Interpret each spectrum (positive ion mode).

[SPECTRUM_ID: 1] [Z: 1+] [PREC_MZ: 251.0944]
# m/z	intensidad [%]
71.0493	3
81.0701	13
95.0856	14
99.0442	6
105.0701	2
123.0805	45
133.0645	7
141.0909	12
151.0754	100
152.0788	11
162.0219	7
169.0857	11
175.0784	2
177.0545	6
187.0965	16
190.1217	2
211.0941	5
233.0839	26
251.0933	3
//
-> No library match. Candidate ion formulas, none certain: C13H16ClN2O+, score 0.51; C10H19O5S+, score 0.43. The first would be C13H15ClN2O as [M+H]+. Under C13H16ClN2O+: assigned ions: 233.0839 C13H14ClN2+, 133.0645 C9H9O+, 123.0805 C8H11O+, 95.0856 C7H11+, 81.0701 C6H9+. Mass differences fit H2O to 233.0839. Retention time: 1.6 min.

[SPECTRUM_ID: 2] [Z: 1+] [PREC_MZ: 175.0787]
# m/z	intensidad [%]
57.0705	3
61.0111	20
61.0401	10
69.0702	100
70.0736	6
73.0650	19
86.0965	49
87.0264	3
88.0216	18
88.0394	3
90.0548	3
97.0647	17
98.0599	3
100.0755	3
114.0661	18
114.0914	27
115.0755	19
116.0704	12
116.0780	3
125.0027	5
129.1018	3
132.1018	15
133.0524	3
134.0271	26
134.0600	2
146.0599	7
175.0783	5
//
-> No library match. No formula scored well. Low-mass fragments fit 115.0755 C6H11O2+, 114.0914 C6H12NO+, 114.0661 C4H8N3O+, 97.0647 C6H9O+, 73.0650 C4H9O+, 69.0702 C5H9+. Retention time: 1.6 min.

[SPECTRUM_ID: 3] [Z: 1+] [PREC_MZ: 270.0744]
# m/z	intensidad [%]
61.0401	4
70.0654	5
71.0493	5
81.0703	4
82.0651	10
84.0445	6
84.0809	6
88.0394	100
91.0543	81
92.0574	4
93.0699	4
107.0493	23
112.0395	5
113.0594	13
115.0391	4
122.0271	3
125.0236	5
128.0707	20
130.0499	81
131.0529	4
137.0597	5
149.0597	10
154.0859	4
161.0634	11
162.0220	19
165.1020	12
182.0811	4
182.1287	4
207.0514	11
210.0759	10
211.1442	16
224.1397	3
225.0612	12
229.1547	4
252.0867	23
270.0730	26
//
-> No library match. No formula scored well. Low-mass fragments fit 130.0499 C5H8NO3+, 128.0707 C6H10NO2+, 125.0236 C6H5O3+, 113.0594 C6H9O2+, 107.0493 C7H7O+, 91.0543 C7H7+, 88.0394 C3H6NO2+, 84.0809 C5H10N+, 84.0445 C4H6NO+, 82.0651 C5H8N+, 70.0654 C4H8N+. Retention time: 1.6 min.

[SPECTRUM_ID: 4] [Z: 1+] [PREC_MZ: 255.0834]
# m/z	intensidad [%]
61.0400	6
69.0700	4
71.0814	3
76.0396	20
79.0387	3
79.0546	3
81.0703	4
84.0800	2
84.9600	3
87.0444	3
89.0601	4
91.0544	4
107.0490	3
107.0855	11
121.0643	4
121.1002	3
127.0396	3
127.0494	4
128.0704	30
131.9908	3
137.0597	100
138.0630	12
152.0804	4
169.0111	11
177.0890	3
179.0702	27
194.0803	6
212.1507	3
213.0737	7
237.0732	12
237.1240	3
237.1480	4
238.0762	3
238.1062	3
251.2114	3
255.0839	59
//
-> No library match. No formula scored well. Mass differences fit H2O to 237.0732. Low-mass fragments fit 76.0396 C2H6NO2+. Retention time: 1.6 min.

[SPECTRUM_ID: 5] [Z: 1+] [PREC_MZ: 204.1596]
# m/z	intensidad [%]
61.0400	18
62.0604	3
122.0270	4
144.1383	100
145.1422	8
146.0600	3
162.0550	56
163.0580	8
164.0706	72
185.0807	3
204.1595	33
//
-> Ion C10H22NO3+, likely [M+H]+ of C10H21NO3; structure open. Some main peaks are unassigned, so the spectrum may be mixed. Retention time: 1.6 min.

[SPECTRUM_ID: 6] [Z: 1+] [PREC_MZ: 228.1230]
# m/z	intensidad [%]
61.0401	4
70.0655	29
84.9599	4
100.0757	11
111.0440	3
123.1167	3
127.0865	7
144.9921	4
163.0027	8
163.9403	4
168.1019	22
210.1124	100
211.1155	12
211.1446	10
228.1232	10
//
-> Ion C11H18NO4+, likely [M+H]+ of C11H17NO4; structure open. Estimated probability 0.84. Retention time: 1.6 min.
Peak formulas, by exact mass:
  228.1232 precursor
  210.1124 C11H16NO3+ (H2O lost)
  168.1019 C9H14NO2+ (C2H4O2 lost)
  100.0757 C5H10NO+
  70.0655 C4H8N+

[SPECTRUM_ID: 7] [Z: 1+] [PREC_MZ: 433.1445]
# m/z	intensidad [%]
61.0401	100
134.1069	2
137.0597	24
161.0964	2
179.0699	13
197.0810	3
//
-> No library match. Candidate ion formulas, none certain: C17H25N2O11+, score 0.59. The first would be C17H24N2O11 as [M+H]+. Under C17H25N2O11+: fragments: 179.0699 C10H11O3+, 137.0597 C8H9O2+. Retention time: 1.6 min.

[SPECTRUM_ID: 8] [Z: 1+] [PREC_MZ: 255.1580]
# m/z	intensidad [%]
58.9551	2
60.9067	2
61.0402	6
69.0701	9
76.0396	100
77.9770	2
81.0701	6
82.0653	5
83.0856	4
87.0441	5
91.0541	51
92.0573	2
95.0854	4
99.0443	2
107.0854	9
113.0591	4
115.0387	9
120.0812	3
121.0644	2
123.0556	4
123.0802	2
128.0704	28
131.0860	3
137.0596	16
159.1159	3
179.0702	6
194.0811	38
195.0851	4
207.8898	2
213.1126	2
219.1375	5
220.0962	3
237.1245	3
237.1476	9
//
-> Best ion formula, uncertain: C14H23O4+. This spectrum alone may not be enough to confirm it. Some main peaks are unassigned, so the spectrum may be mixed. Retention time: 1.7 min.

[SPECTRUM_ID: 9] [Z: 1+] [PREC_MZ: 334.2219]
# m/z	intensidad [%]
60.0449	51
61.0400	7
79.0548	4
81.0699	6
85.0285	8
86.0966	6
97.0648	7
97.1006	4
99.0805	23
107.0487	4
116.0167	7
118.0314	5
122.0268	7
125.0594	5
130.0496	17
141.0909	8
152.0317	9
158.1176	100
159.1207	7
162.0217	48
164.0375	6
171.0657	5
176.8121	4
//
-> Best ion formula, uncertain: C16H32NO6+. Another ion of the same compound would help confirm this. Estimated probability 0.76. Retention time: 1.7 min.
Peak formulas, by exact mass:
  171.0657 C8H11O4+
  158.1176 C8H16NO2+
  141.0909 C8H13O2+
  130.0496 C5H8NO3+
  125.0594 C7H9O2+
  99.0805 C6H11O+
  97.0648 C6H9O+
  86.0966 C5H12N+
  85.0285 C4H5O2+
  81.0699 C6H9+
  60.0449 C2H6NO+

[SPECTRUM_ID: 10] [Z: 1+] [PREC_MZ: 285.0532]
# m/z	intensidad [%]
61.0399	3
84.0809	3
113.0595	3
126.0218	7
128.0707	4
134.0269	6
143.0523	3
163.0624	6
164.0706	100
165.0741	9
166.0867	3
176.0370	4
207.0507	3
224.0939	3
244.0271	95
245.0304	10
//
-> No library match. Candidate ion formulas, none certain: C11H13N2O5S+, score 0.19. Retention time: 1.7 min.

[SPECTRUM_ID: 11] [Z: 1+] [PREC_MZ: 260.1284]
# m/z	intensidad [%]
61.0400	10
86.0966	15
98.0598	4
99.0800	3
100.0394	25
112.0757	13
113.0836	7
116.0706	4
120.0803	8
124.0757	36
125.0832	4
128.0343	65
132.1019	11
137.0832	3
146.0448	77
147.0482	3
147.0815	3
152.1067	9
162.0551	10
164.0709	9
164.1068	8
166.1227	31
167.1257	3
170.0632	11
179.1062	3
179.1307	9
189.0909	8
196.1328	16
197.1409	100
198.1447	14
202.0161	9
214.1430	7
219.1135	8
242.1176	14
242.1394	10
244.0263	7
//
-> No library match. No formula scored well. Mass differences fit H2O to 242.1176. Low-mass fragments fit 166.1227 C10H16NO+, 164.1068 C10H14NO+, 128.0343 C5H6NO3+, 124.0757 C7H10NO+, 120.0803 C8H10N+, 112.0757 C6H10NO+, 100.0394 C4H6NO2+, 86.0966 C5H12N+. Retention time: 1.7 min.

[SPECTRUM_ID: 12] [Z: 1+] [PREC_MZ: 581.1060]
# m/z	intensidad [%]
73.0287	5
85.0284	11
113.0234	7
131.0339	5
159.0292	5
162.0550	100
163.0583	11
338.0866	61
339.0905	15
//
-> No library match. No formula scored well. Low-mass fragments fit 113.0234 C5H5O3+, 85.0284 C4H5O2+, 73.0287 C3H5O2+. Retention time: 1.7 min.

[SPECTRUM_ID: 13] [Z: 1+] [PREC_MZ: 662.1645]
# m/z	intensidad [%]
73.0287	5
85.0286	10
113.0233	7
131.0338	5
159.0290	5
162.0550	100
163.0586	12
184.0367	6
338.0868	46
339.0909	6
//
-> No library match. No formula scored well. Low-mass fragments fit 159.0290 C6H7O5+, 113.0233 C5H5O3+, 85.0286 C4H5O2+. Retention time: 1.7 min.

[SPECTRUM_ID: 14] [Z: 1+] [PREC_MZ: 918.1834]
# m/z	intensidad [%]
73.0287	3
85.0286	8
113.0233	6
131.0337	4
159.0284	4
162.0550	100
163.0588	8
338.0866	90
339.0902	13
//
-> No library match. No formula scored well. Low-mass fragments fit 113.0233 C5H5O3+, 85.0286 C4H5O2+. Retention time: 1.7 min.

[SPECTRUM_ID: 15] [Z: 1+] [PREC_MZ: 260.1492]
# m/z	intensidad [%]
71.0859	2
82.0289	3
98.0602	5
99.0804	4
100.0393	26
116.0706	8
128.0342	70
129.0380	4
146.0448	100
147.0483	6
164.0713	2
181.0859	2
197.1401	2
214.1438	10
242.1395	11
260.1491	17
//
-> Ion C12H22NO5+, likely [M+H]+ of C12H21NO5; structure open. Likely class: Carboxylic acids and derivatives. Estimated probability 0.88. Retention time: 1.7 min.
Peak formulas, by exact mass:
  260.1491 precursor
  242.1395 C12H20NO4+ (H2O lost)
  214.1438 C11H20NO3+ (CH2O2 lost)
  146.0448 C5H8NO4+
  128.0342 C5H6NO3+
  116.0706 C5H10NO2+
  100.0393 C4H6NO2+
  98.0602 C5H8NO+

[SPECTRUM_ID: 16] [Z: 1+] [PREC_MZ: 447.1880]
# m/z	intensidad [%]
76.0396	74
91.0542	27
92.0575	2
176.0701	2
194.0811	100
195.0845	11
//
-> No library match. Candidate ion formulas, none certain: C21H27N4O7+, score 0.32. Low-mass fragments fit 91.0542 C7H7+, 76.0396 C2H6NO2+. Retention time: 1.7 min.

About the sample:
Organism or sample type: Rattus norvegicus
Acquired on: Q Exactive
Preparation in this study: Thermo Q Exactive, C18 reversed-phase UHPLC, positive polarity LC-MS/MS, 5 uL injection.
Study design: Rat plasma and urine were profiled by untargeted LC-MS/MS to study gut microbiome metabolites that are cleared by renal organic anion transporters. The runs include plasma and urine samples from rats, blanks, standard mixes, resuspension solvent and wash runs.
Material: urine
Method: C18 RP-UHPLC, Q Exactive, positive mode
